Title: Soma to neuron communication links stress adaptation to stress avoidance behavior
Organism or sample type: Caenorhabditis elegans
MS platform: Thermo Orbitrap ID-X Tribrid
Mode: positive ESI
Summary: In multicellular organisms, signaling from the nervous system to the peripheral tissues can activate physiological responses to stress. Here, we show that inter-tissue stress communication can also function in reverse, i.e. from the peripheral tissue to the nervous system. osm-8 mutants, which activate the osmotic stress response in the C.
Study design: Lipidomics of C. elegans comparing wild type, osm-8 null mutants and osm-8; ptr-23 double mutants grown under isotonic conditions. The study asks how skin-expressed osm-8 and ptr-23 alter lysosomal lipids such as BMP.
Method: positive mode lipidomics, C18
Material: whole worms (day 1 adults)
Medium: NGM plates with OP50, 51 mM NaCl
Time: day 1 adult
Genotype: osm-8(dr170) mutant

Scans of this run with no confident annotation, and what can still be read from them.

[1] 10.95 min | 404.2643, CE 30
strong (>30%): 88.112 [C5H14N+] 59.060 52.050 155.071 [C8H11O3+] 99.044 [C5H7O2+] 200.813
Assignment: Tentative composition C20H38NO7+. This scan alone may not settle the call. Estimated probability 0.88.

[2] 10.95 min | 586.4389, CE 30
strong (>30%): 474.313 [C28H45NO3P+] 530.376 [C32H53NO3P+ loss of C4H8]
medium (5-30%): 418.251 [C24H37NO3P+] 586.439 [C36H61NO3P+ (precursor)] 475.315
weak (<5%): 531.380 362.188
Assignment: Likely formula C36H60NO3P ([M+H]+, ion C36H61NO3P+). Class: Benzene and substituted derivatives. Estimated probability 0.82.
Candidates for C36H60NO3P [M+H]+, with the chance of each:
CCCCN(CCCC)P(=O)(Oc1ccc(C(C)(C)C)cc1C(C)(C)C)Oc1ccc(C(C)(C)C)cc1C(C)(C)C (in silico) (0.11)
CC(C)(C)c1cc(C(C)(C)C)c(OP(N)(=O)Oc2c(C(C)(C)C)cc(C(C)(C)C)cc2C(C)(C)C)c(C(C)(C)C)c1 (in silico) (0.03)
something else (0.86)

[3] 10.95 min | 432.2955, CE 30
strong (>30%): 88.112 [C5H14N+] 99.044 [C5H7O2+] 119.086 [C9H11+]
medium (5-30%): 139.076 [C8H11O2+] 83.059 301.843 59.060
Assignment: Tentative composition C22H42NO7+. This scan alone may not settle the call. Estimated probability 0.71. The spectrum may be mixed.

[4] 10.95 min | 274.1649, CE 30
strong (>30%): 239.128 [C13H19O4+ loss of H2O + NH3] 193.123 [C12H17O2+ loss of CH7NO3] 211.134 101.060 [C5H9O2+] 79.038 [C2H7O3+]
Assignment: Likely formula C13H20O5 ([M+NH4]+, ion C13H24NO5+). This scan alone may not settle the call. Estimated probability 0.88. The spectrum may be mixed.

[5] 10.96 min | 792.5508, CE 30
strong (>30%): 184.073 146.982 [C2H5NaO4P+] 609.485
medium (5-30%): 733.479 86.096 [C5H12N+] 792.554 [C43H80NNaO8P+ (precursor)] 587.504 603.533 [C39H71O4+] 95.086 [C7H11+] 610.487
Assignment: Tentative composition C43H80NNaO8P+. Estimated probability 0.57.

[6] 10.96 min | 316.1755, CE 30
strong (>30%): 111.045 [C6H7O2+] 102.091 [C5H12NO+] 104.873 63.972
Assignment: Tentative composition C15H26NO6+. This scan alone may not settle the call. Estimated probability 0.79. The spectrum may be mixed.

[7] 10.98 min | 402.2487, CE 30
strong (>30%): 88.112 [C5H14N+] 123.080 [C8H11O+] 64.978 102.127 [C6H16N+] 83.959
Assignment: Tentative composition C20H36NO7+. This scan alone may not settle the call. Estimated probability 0.71. The spectrum may be mixed.

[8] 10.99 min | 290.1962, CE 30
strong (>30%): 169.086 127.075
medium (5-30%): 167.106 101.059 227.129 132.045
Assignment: Tentative composition C14H28NO5+. This scan alone may not settle the call. Some main peaks are unassigned, so the spectrum may be mixed. The spectrum may be mixed.

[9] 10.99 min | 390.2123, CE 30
strong (>30%): 149.023 [C8H5O3+]
medium (5-30%): 88.112 [C5H14N+] 169.086 [C9H13O3+] 167.033 [C8H7O4+] 81.070 [C6H9+]
Assignment: Tentative composition C18H32NO8+. This scan alone may not settle the call. Estimated probability 0.78. The spectrum may be mixed.

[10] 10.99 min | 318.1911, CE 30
strong (>30%): 99.044 [C5H7O2+] 97.064 [C6H9O+] 115.075 [C6H11O2+] 113.060 [C6H9O2+] 148.115
Assignment: Tentative composition C15H28NO6+. Estimated probability 0.54.

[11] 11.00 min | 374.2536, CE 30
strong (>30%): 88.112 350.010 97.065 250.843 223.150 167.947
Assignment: Tentative composition C19H36NO6+. This scan alone may not settle the call. Some main peaks are unassigned, so the spectrum may be mixed. The spectrum may be mixed.

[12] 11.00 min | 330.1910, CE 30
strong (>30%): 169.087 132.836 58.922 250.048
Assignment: Tentative composition C16H28NO6+. This scan alone may not settle the call. Some main peaks are unassigned, so the spectrum may be mixed. The spectrum may be mixed.

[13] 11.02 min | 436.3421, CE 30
strong (>30%): 149.023 [C8H5O3+]
medium (5-30%): 167.034 [C8H7O4+] 88.112 71.085 [C5H11+] 73.917 52.028
Assignment: Likely formula C26H42O4 ([M+NH4]+, ion C26H46NO4+). Estimated probability 0.91.
Candidates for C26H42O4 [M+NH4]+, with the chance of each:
Dinonyl phthalate, CCCCCCCCCOC(=O)c1ccccc1C(=O)OCCCCCCCCC (0.11)
Octyl decyl phthalate, CCCCCCCCCCOC(=O)c1ccccc1C(=O)OCCCCCCCC (0.05)
1-O-heptyl 2-O-undecyl benzene-1,2-dicarboxylate, CCCCCCCCCCCOC(=O)c1ccccc1C(=O)OCCCCCCC (0.04)
bis(2-ethylheptyl) benzene-1,2-dicarboxylate, CCCCCC(CC)COC(=O)c1ccccc1C(=O)OCC(CC)CCCCC (0.03)
something else (0.77)

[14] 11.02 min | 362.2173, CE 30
strong (>30%): 99.044 [C5H7O2+] 97.064 [C6H9O+] 244.177 309.330 56.070
Assignment: Composition C17H32NO7+; not identified further. This scan alone may not settle the call. Estimated probability 0.90.
Candidates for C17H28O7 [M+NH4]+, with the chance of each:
[6-oxo-6-(2-prop-2-enoyloxyethoxy)hexyl] 6-hydroxyhexanoate, C=CC(=O)OCCOC(=O)CCCCCOC(=O)CCCCCO (0.21)
something else (0.79)

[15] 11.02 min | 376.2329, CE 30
strong (>30%): 102.091 [C5H12NO+] 88.112 [C5H14N+] 302.196 [C15H28NO5+ loss of C3H6O2] 123.116 [C9H15+] 198.062 368.356 104.123 369.354 100.859
Assignment: Tentative composition C18H34NO7+. This scan alone may not settle the call. Estimated probability 0.84. The spectrum may be mixed.

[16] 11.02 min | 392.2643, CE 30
strong (>30%): 149.023 [C8H5O3+] 150.027
medium (5-30%): 88.112 [C5H14N+] 71.086 [C5H11+] 57.070 [C4H9+] 167.034 [C8H7O4+] 97.065 [C6H9O+] 113.059 [C6H9O2+] 347.821 215.926
Assignment: Tentative composition C19H38NO7+. Another ion of the same compound would help confirm this. Estimated probability 0.55. The spectrum may be mixed.

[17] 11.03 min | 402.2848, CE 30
strong (>30%): 102.127 [C6H16N+] 88.112 [C5H14N+] 121.103 148.820
Assignment: Tentative composition C21H40NO6+. This scan alone may not settle the call. Estimated probability 0.77. The spectrum may be mixed.

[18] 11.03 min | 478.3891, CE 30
strong (>30%): 88.112 [C5H14N+]
medium (5-30%): 57.042 210.811 143.937 457.476 117.995
Assignment: Tentative composition C29H52NO4+. This scan alone may not settle the call. Estimated probability 0.86. The spectrum may be mixed.

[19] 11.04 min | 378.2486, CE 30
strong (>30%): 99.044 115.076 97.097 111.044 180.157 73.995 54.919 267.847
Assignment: Tentative composition C18H36NO7+. This scan alone may not settle the call. Some main peaks are unassigned, so the spectrum may be mixed. The spectrum may be mixed.

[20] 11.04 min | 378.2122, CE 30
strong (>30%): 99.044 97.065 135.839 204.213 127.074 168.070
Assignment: Tentative composition C17H32NO8+. This scan alone may not settle the call.

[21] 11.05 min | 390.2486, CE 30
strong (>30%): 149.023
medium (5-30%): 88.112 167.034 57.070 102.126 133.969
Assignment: Small ions: 88.112 C5H14N+, 57.070 C4H9+.

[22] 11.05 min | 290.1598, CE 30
strong (>30%): 169.086 [C9H13O3+] 127.076 [C7H11O2+]
medium (5-30%): 248.073 101.059 [C5H9O2+] 244.114
Assignment: Tentative composition C13H24NO6+. Estimated probability 0.72.

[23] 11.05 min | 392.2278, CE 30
strong (>30%): 149.023 [C8H5O3+] 150.027
medium (5-30%): 57.070 [C4H9+] 71.085 [C5H11+] 88.112 167.034 [C8H7O4+] 72.088 113.059 [C6H9O2+]
Assignment: Tentative composition C18H34NO8+. This spectrum alone may not be enough to confirm it. Estimated probability 0.73. The spectrum may be mixed.

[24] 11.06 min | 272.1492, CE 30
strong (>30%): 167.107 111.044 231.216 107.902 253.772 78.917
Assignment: Composition C13H22NO5+; not identified further. This scan alone may not settle the call. Some main peaks are unassigned, so the spectrum may be mixed.

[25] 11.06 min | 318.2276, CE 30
strong (>30%): 99.044 [C5H7O2+] 157.086 [C8H13O3+] 97.065 [C6H9O+] 279.351 123.081 [C8H11O+] 309.199 169.908
Assignment: Tentative composition C16H32NO5+. This scan alone may not settle the call. Estimated probability 0.82. The spectrum may be mixed.

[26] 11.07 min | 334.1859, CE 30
strong (>30%): 97.065 [C6H9O+] 101.059 [C5H9O2+] 113.059 [C6H9O2+] 115.075 [C6H11O2+] 149.059 [C9H9O2+] 322.344 110.028
Assignment: Tentative composition C15H28NO7+. Estimated probability 0.65.

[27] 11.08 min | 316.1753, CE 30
strong (>30%): 88.112 [C5H14N+] 259.707 111.081 [C7H11O+] 308.901
Assignment: Tentative composition C15H26NO6+. This scan alone may not settle the call. Estimated probability 0.79. The spectrum may be mixed.

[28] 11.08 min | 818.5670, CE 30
strong (>30%): 635.502 [C42H67O4+] 146.981 [C2H5NaO4P+] 184.074 759.495 86.096 [C5H12N+]
medium (5-30%): 613.519 [C40H69O4+] 818.571 [C45H82NNaO8P+ (precursor)] 684.922 641.407 212.869
Assignment: Tentative composition C45H82NNaO8P+. Class: Glycerophospholipids. Estimated probability 0.61.

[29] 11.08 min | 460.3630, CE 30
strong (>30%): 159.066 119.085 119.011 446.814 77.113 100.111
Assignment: Composition C25H50NO6+; not identified further. This scan alone may not settle the call. The spectrum may be mixed.

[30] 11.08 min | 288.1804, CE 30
strong (>30%): 106.086 [C4H12NO2+] 88.075 [C4H10NO+] 227.201
medium (5-30%): 166.044
Assignment: Composition C14H26NO5+; not identified further. This scan alone may not settle the call. Estimated probability 0.96. The spectrum may be mixed.

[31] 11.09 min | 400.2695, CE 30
strong (>30%): 88.112 [C5H14N+] 229.174 102.127 [C6H16N+] 55.998
Assignment: Tentative composition C21H38NO6+. This scan alone may not settle the call. Estimated probability 0.69. The spectrum may be mixed.

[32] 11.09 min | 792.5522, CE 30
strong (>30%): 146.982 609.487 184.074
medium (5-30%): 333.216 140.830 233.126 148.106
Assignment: Tentative composition C45H79NO8P+. This scan alone may not settle the call.

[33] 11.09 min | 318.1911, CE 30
strong (>30%): 97.065 [C6H9O+] 113.060 [C6H9O2+] 157.086 [C8H13O3+] 99.044 [C5H7O2+] 116.841 182.125 143.839 211.169 [C13H23O2+] 204.071 101.020
Assignment: Likely formula C15H24O6 ([M+NH4]+, ion C15H28NO6+). This scan alone may not settle the call. Estimated probability 0.87.

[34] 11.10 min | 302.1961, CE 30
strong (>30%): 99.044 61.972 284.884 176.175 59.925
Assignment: Tentative composition C15H28NO5+. Some main peaks are unassigned, so the spectrum may be mixed.
